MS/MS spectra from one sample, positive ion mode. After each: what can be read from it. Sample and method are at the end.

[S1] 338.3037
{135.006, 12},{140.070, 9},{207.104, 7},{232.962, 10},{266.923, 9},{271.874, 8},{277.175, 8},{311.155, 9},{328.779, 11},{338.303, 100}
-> Ion formula probably C19H41NNaO2+. Another ion of the same compound would help confirm this. Elutes at 465 s.

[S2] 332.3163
{85.103, 1},{88.078, 1},{118.084, 2},{122.081, 3} C4H12NO3+,{284.295, 18} C18H38NO+ (CH4O2 lost),{285.298, 4},{291.021, 1},{314.306, 2} C19H40NO2+ (H2O lost),{330.299, 1},{332.316, 100} C19H42NO3+ precursor
-> Ion C19H42NO3+, likely [M+H]+ of C19H41NO3; structure open. Elutes at 469 s.
Structure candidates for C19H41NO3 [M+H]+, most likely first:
- CCCCCCCCCCCCCCC[N+]([O-])(CCO)CCO (in silico), p=20%
- something else, p=80%

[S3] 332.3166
{88.076, 1},{118.087, 1} C5H12NO2+,{122.081, 3} C4H12NO3+,{284.251, 1},{284.293, 19} C18H38NO+ (CH4O2 lost),{285.300, 2},{288.870, 1},{314.304, 1} C19H40NO2+ (H2O lost),{330.306, 2},{332.316, 100} C19H42NO3+ precursor
-> Ion C19H42NO3+, likely [M+H]+ of C19H41NO3; structure open. Elutes at 470 s.
Structure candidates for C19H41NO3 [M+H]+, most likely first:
- CCCCCCCCCCCCCCC[N+]([O-])(CCO)CCO (in silico), p=20%
- something else, p=80%

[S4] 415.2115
{107.082, 8},{119.085, 100} C9H11+,{120.093, 11},{127.076, 8} C7H11O2+,{134.994, 10},{135.078, 11},{216.934, 10},{320.270, 8},{413.141, 11},{415.210, 17} C24H31O6+ precursor
-> Ion C24H31O6+, likely [M+H]+ of C24H30O6; structure open. Elutes at 472 s.

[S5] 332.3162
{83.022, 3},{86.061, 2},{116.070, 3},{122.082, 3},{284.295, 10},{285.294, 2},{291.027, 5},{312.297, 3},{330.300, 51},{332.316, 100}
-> Ion formula probably C19H42NO3+. Elutes at 473 s.

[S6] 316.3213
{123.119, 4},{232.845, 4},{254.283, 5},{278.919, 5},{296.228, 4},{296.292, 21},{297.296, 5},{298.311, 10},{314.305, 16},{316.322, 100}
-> Ion C19H42NO2+, likely [M+H]+ of C19H41NO2; structure open. Elutes at 473 s.

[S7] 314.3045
{83.024, 6},{106.086, 6} C4H12NO2+,{192.973, 7},{202.039, 8},{242.936, 6},{296.295, 100} C19H38NO+ (H2O lost),{297.296, 29},{298.308, 14},{312.313, 7},{314.305, 89} C19H40NO2+ precursor
-> Ion C19H40NO2+, likely [M+H]+ of C19H39NO2; structure open. A better scan would help confirm this. Elutes at 476 s.

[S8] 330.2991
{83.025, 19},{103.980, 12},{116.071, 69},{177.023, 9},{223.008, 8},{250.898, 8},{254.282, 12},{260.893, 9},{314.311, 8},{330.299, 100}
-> Ion formula probably C19H40NO3+. A better scan would help confirm this. Elutes at 476 s.

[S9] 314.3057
{131.003, 7},{136.989, 6},{149.060, 6},{206.036, 6},{250.944, 7},{272.970, 7},{296.296, 100} C19H38NO+ (H2O lost),{297.305, 14},{298.297, 8},{314.308, 95} C19H40NO2+ precursor
-> Ion C19H40NO2+, likely [M+H]+ of C19H39NO2; structure open. Elutes at 478 s.

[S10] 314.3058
{83.019, 11},{155.175, 11},{265.000, 11},{279.226, 19},{280.090, 10},{296.296, 100} C19H38NO+ (H2O lost),{297.269, 12},{297.299, 17},{298.311, 13},{314.308, 89} C19H40NO2+ precursor
-> Ion C19H40NO2+, likely [M+H]+ of C19H39NO2; structure open. Elutes at 479 s.

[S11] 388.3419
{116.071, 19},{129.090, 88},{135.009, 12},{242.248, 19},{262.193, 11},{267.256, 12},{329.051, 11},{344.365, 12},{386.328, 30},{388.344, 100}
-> Ion formula probably C22H46NO4+. Elutes at 489 s.

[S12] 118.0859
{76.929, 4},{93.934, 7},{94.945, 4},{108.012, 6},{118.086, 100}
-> Composition C5H12NO2+; not identified further. A better scan would help confirm this. Elutes at 490 s.

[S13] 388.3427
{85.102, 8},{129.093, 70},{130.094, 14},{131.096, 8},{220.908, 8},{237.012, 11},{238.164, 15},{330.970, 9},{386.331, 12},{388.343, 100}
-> Ion formula probably C22H46NO4+. Elutes at 490 s.

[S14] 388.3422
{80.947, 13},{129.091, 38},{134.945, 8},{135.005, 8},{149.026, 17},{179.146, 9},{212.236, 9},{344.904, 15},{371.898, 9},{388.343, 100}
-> Ion formula probably C22H46NO4+. Elutes at 492 s.

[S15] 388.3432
{80.947, 3},{129.090, 100} C7H13O2+,{130.098, 3},{388.342, 69} C22H46NO4+ precursor
-> Ion formula probably C22H46NO4+. A better scan would help confirm this. Elutes at 496 s.

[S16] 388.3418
{129.061, 2},{129.091, 61} C7H13O2+,{130.094, 5},{388.342, 100} C22H46NO4+ precursor
-> Ion formula probably C22H46NO4+. A better scan would help confirm this. Elutes at 498 s.

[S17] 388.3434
{129.044, 2},{129.091, 70} C7H13O2+,{130.093, 5},{386.323, 4},{388.343, 100} C22H46NO4+ precursor
-> Ion formula probably C22H46NO4+. A better scan would help confirm this. Elutes at 499 s.

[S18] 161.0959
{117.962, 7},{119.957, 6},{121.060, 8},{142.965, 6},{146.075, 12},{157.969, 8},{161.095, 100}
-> Ion formula probably C11H13O+. Possibly formed in the source. Elutes at 504 s.

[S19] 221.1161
{159.081, 12} C11H11O+ (C2H6O2 lost),{161.097, 100} C11H13O+ (C2H4O2 lost),{176.079, 5},{178.113, 7},{185.080, 6},{203.107, 13} C13H15O2+ (H2O lost),{206.095, 9},{207.112, 6},{217.099, 6},{221.119, 30} C13H17O3+ precursor
-> Ion formula probably C13H17O3+. The call may need more than this one scan. Elutes at 506 s.

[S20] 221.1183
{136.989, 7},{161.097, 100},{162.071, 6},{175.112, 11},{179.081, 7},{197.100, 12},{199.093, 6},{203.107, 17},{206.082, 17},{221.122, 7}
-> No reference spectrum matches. Formula candidates: C13H17O3+, score 0.60. Assuming C13H17O3+: main product ions: 203.107 C13H15O2+, 175.112 C12H15O+, 161.097 C11H13O+. Neutral losses: H2O to 203.107, CH2O2 to 175.112, C2H4O2 to 161.097. Elutes at 507 s.

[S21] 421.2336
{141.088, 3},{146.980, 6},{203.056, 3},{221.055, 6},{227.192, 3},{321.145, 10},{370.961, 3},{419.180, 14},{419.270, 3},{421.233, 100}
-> Ion formula probably C18H39NaO7P+. Elutes at 510 s.

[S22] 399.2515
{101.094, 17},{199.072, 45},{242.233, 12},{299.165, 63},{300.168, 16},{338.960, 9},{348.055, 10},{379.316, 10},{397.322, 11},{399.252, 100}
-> Ion formula probably C18H40O7P+. Elutes at 510 s.

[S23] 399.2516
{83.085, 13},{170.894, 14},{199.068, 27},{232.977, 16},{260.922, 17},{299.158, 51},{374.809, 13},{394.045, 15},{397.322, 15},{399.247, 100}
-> Ion formula probably C18H40O7P+. Some main peaks are unassigned, so the spectrum may be mixed. Elutes at 512 s.

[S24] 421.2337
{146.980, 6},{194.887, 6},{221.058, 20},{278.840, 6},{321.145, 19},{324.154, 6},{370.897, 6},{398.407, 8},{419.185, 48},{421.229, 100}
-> Ion formula probably C18H39NaO7P+. Elutes at 513 s.

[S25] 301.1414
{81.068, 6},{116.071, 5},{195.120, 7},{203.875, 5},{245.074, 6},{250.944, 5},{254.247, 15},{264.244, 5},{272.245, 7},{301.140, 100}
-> Composition C16H22NaO4+; not identified further. Another ion of the same compound would help confirm this. Elutes at 521 s.

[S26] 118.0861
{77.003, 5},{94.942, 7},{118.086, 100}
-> Composition C5H12NO2+; not identified further. A better scan would help confirm this. Elutes at 525 s.

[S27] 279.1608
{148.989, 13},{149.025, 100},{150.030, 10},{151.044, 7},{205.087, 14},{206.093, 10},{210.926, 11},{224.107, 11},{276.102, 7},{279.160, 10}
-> Ion C16H23O4+, likely [M+H]+ of C16H22O4; structure open. Some main peaks are unassigned, so the spectrum may be mixed. Elutes at 525 s.

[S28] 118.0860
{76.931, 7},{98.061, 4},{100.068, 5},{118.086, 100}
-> Ion formula probably C5H12NO2+. Elutes at 528 s.

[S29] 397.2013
{119.085, 30} C9H11+,{129.056, 19},{133.064, 38} C9H9O+,{135.081, 100} C9H11O+,{145.099, 23},{173.095, 21} C12H13O+,{207.103, 46} C12H15O3+ (C12H14O2 lost),{263.126, 84} C15H19O4+ (C9H10O lost),{290.083, 21},{397.204, 49} C24H29O5+ precursor
-> Ion formula probably C24H29O5+. Elutes at 530 s.

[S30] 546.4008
{89.060, 26},{133.086, 36},{247.201, 17},{250.856, 9},{291.233, 7} C19H31O2+,{403.250, 11},{526.975, 8},{529.371, 37} C29H53O8+ (NH3 lost),{530.377, 15},{546.403, 100} C29H56NO8+ precursor
-> Ion C29H56NO8+, likely [M+NH4]+ of C29H52O8; structure open. Elutes at 539 s.
Structure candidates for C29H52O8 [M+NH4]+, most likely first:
- CCCCCCCCCc1ccc(OCCOCCOCCOCCOCCOCCOCCO)cc1, p=38%
- something else, p=62%

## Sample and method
Organism or sample type: Mus musculus
Acquired on: Bruker impact HD (Q-TOF)
Preparation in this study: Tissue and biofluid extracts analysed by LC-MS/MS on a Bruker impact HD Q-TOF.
Treatment: poly(I:C) (maternal immune stimulation)
Time: embryonic day 17.5
Material: urine
Dataset: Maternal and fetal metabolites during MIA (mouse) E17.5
Keywords: Microbiome, pregnancy, fetomaternal
